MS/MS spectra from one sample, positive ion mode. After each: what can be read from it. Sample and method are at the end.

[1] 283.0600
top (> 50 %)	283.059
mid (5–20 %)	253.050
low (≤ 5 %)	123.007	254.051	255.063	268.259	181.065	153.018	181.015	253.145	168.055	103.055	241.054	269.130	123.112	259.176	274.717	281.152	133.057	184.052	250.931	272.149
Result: Ion C16H11O5+, likely [M+H]+ of C16H10O5; structure open. Observed at 6.5 min.
Peak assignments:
- 103.055 C8H7+
- 153.018 C7H5O4+
- 181.065 C13H9O+
- 253.050 C15H9O4+ (loss of CH2O)
- 283.059 precursor
Chance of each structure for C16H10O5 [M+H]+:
- 20% Cochliophilin A, O=c1cc(-c2ccccc2)oc2cc3c(c(O)c12)OCO3
- 8% 9,11-dihydroxy-6H-chromeno[3,4-b]chromen-12-one, O=c1c2c(oc3cc(O)cc(O)c13)COc1ccccc1-2
- 72% none of these

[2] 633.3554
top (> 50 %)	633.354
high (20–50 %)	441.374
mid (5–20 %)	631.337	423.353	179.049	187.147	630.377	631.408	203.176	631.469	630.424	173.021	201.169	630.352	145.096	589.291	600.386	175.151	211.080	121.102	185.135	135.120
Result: Low-mass fragments fit 145.096 C6H13N2O2+, 121.102 C9H13+. Observed at 6.5 min.

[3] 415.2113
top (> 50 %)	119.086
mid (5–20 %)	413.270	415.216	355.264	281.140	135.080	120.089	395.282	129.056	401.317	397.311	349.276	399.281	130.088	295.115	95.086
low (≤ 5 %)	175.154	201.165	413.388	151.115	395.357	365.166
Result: Ion C24H31O6+, likely [M+H]+ of C24H30O6; structure open. Observed at 6.5 min.
Peak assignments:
- 95.086 C7H11+
- 119.086 C9H11+
- 135.080 C9H11O+
- 415.216 precursor

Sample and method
Sample origin: Mus musculus
Acquired on: maXis
Preparation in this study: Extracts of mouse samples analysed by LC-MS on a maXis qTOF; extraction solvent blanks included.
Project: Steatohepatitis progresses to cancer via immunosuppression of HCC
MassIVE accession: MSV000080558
